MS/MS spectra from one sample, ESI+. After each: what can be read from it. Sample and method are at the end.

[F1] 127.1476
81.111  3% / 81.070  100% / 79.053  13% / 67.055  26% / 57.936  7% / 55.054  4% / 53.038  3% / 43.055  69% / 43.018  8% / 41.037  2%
Ion formula C9H19+; adduct and structure open. Some main peaks are unassigned, so the spectrum may be mixed. Retention 65.1 min.

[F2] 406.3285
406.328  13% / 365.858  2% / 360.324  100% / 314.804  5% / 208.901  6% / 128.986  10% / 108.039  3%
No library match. Ranked ion formulas (unconfirmed): C25H44NO3+ 0.46. Neutral losses: CH2O2 to 360.324. Retention 67.4 min.

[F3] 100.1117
72.968  4% / 72.956  8% / 72.934  100% / 72.081  74% C4H10N+ (loss of C2H4) / 71.959  4% / 71.927  58% / 55.054  96% C4H7+ (loss of C2H7N) / 44.058  7% / 44.049  27% C2H6N+ (loss of C4H8)
Ion C6H14N+, likely [M+H]+ of C6H13N; structure open. Retention 68.7 min.
Structure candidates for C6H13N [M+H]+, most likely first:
- 23% CC1CCCCN1
- 6% 4-Methylpiperidine, CC1CCNCC1
- 5% Hexamethyleneimine, C1CCCNCC1
- 5% Cyclohexylamine, NC1CCCCC1
- 61% not listed

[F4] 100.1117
72.081  19% C4H10N+ (loss of C2H4) / 71.939  2% / 71.927  8% / 57.071  7% C4H9+ (loss of C2H5N) / 55.082  3% / 55.056  59% / 44.050  100% C2H6N+ (loss of C4H8)
Ion C6H14N+, likely [M+H]+ of C6H13N; structure open. Retention 66.3 min.

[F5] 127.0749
110.047  5% / 85.049  8% / 81.101  5% / 81.070  100% C6H9+ (loss of CH2O2) / 79.055  36% C6H7+ (loss of CH4O2) / 69.071  9% / 67.055  11% C5H7+ (loss of C2H4O2) / 57.934  3% / 57.064  13% / 53.038  8% C4H5+ (loss of C3H6O2) / 43.054  19% C3H7+ (loss of C4H4O2) / 41.039  13% C3H5+ (loss of C4H6O2)
Ion C7H11O2+, likely [M+H]+ of C7H10O2; structure open. Retention 68.1 min.

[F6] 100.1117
72.080  76% C4H10N+ (loss of C2H4) / 71.077  6% / 55.054  12% C4H7+ (loss of C2H7N) / 44.050  100% C2H6N+ (loss of C4H8)
Ion formula C6H14N+; adduct and structure open. Retention 67.8 min.
Structure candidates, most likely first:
- 20% N,N-Diethylethanolamine, CCN(CC)CCO as [M+H-H2O]+
- 4% N-ethylpyrrolidine, CCN1CCCC1 as [M+H]+
- 76% not listed

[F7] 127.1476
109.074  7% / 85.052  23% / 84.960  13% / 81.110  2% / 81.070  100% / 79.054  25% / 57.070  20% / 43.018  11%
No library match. No formula scored well. By mass alone: 57.070 C4H9+. Retention 67.9 min.

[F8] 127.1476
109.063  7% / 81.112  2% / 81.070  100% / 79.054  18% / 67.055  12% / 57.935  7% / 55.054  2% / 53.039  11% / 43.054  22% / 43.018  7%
Ion formula C9H19+; adduct and structure open. Some main peaks are unassigned, so the spectrum may be mixed. Retention 66.2 min.

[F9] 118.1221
118.123  10% C6H16NO+ precursor / 102.054  2% / 100.111  5% C6H14N+ (loss of H2O) / 90.086  4% / 86.097  6% C5H12N+ (loss of CH4O) / 74.097  7% C4H12N+ (loss of C2H4O) / 72.079  14% / 59.073  100% / 58.066  76% C3H8N+ (loss of C3H8O) / 46.064  3% / 45.034  4% C2H5O+ (loss of C4H11N) / 44.050  5% C2H6N+ (loss of C4H10O)
Likely N,N-Diethylethanolamine, CCN(CC)CCO (C6H15NO, [M+H]+). Likely class: Organonitrogen compounds. Retention 66.2 min.
Structure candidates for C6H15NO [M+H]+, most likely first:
- 79% N,N-Diethylethanolamine, CCN(CC)CCO
- 21% not listed

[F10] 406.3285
406.331  66% C23H45NNaO3+ precursor / 388.249  14% / 360.811  4% / 360.409  2% / 360.324  100% C22H43NNaO+ (loss of CH2O2) / 337.821  11%
Ion C23H45NNaO3+, likely [M+Na]+ of C23H45NO3; structure open. This ion alone may not settle the call. Retention 64.8 min.

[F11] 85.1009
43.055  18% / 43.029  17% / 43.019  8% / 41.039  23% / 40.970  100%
Ion formula C6H13+; adduct and structure open. Some main peaks are unassigned, so the spectrum may be mixed. Retention 67.4 min.

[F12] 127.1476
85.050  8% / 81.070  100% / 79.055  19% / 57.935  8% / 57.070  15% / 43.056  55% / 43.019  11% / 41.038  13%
Ion formula probably C9H19+. The call may need more than this one scan. Some main peaks are unassigned, so the spectrum may be mixed. Retention 66.8 min.

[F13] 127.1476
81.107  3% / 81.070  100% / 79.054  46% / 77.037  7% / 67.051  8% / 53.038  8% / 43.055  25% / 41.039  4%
Ion formula C9H19+; adduct and structure open. Some main peaks are unassigned, so the spectrum may be mixed. Retention 65.7 min.

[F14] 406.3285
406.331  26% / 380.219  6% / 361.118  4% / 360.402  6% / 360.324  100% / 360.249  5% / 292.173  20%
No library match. Ranked ion formulas (unconfirmed): C25H44NO3+ 0.53. If right, neutral C25H43NO3, [M+H]+. Neutral losses: CH2O2 to 360.324. Retention 66.5 min.

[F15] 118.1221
118.121  11% / 100.112  5% C6H14N+ (loss of H2O) / 89.930  2% / 86.096  3% / 72.081  10% C4H10N+ (loss of C2H6O) / 59.073  76% / 58.065  100% C3H8N+ (loss of C3H8O) / 45.034  12% C2H5O+ (loss of C4H11N) / 44.049  24% C2H6N+ (loss of C4H10O)
Likely N,N-Diethylethanolamine, CCN(CC)CCO (C6H15NO, [M+H]+). Likely class: Organonitrogen compounds. Retention 64.4 min.
Structure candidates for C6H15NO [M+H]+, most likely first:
- 79% N,N-Diethylethanolamine, CCN(CC)CCO
- 21% not listed

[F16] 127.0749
127.073  6% / 85.047  5% / 81.105  3% / 81.071  100% C6H9+ (loss of CH2O2) / 79.056  14% / 67.055  8% C5H7+ (loss of C2H4O2) / 57.071  31% C4H9+ (loss of C3H2O2) / 55.055  7% C4H7+ (loss of C3H4O2) / 43.056  5%
Ion C7H11O2+, likely [M+H]+ of C7H10O2; structure open. Retention 65.8 min.

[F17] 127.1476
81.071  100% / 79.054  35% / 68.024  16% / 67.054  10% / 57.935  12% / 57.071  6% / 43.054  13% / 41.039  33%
Ion formula C9H19+; adduct and structure open. Some main peaks are unassigned, so the spectrum may be mixed. Retention 64.6 min.

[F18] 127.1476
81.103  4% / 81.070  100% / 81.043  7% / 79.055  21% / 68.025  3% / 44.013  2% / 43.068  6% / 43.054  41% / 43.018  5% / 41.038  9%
Ion formula probably C9H19+. The call may need more than this one scan. Some main peaks are unassigned, so the spectrum may be mixed. Retention 67.3 min.

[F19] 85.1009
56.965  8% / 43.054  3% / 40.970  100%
Ion formula C6H13+; adduct and structure open. Some main peaks are unassigned, so the spectrum may be mixed. Retention 65.8 min.

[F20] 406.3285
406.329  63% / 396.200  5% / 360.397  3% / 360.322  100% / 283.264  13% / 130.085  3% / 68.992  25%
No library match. Ranked ion formulas (unconfirmed): C20H44N3O5+ 0.11. Neutral losses: CH2O2 to 360.322. Retention 68.1 min.

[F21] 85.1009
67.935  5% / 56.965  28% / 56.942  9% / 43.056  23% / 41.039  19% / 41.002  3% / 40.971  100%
Ion formula C6H13+; adduct and structure open. Some main peaks are unassigned, so the spectrum may be mixed. Retention 68.0 min.

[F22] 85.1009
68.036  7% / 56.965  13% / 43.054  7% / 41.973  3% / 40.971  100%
Ion formula C6H13+; adduct and structure open. Some main peaks are unassigned, so the spectrum may be mixed. Retention 66.9 min.

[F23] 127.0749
81.071  100% C6H9+ (loss of CH2O2) / 79.055  30% C6H7+ (loss of CH4O2) / 68.019  5% / 67.055  6% C5H7+ (loss of C2H4O2) / 65.036  7% / 57.936  6% / 53.039  4% / 43.054  11% C3H7+ (loss of C4H4O2) / 43.018  6% C2H3O+ (loss of C5H8O) / 42.035  5% / 41.035  8%
Ion C7H11O2+, likely [M+H]+ of C7H10O2; structure open. Retention 65.3 min.

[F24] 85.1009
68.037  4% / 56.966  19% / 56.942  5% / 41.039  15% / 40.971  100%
Ion formula C6H13+; adduct and structure open. Some main peaks are unassigned, so the spectrum may be mixed. Retention 66.3 min.

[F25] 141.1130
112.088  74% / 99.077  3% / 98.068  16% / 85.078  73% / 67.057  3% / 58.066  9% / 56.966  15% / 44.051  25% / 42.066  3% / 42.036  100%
Ion formula probably C6H13N4+. This ion alone may not settle the call. Some main peaks are unassigned, so the spectrum may be mixed. Retention 64.3 min.

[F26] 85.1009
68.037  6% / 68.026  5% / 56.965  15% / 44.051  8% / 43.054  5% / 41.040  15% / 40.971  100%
Ion formula C6H13+; adduct and structure open. Some main peaks are unassigned, so the spectrum may be mixed. Retention 64.7 min.

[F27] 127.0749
95.058  12% / 85.096  2% / 85.065  20% C5H9O+ (loss of C2H2O) / 85.050  37% / 81.070  100% C6H9+ (loss of CH2O2) / 79.053  14% C6H7+ (loss of CH4O2) / 70.063  8% / 67.054  25% C5H7+ (loss of C2H4O2) / 57.934  6% / 57.070  14% C4H9+ (loss of C3H2O2) / 43.054  67% C3H7+ (loss of C4H4O2) / 41.039  35% C3H5+ (loss of C4H6O2)
Ion C7H11O2+, likely [M+H]+ of C7H10O2; structure open. Retention 67.5 min.

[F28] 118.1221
118.119  4% / 100.112  8% C6H14N+ (loss of H2O) / 86.095  3% / 72.081  11% C4H10N+ (loss of C2H6O) / 59.073  100% / 58.065  64% C3H8N+ (loss of C3H8O) / 46.066  8% C2H8N+ (loss of C4H8O) / 45.033  5% C2H5O+ (loss of C4H11N) / 44.049  9% C2H6N+ (loss of C4H10O)
Likely N,N-Diethylethanolamine, CCN(CC)CCO (C6H15NO, [M+H]+). Likely class: Organonitrogen compounds. Retention 65.5 min.
Structure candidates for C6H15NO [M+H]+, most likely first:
- 84% N,N-Diethylethanolamine, CCN(CC)CCO
- 16% not listed

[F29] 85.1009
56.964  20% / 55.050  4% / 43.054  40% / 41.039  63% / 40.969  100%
Ion formula C6H13+; adduct and structure open. Some main peaks are unassigned, so the spectrum may be mixed. Retention 68.5 min.

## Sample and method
Species: Homo sapiens
MS platform: 6545 Q-TOF LC/MS
Sample: blank or medium control
Project: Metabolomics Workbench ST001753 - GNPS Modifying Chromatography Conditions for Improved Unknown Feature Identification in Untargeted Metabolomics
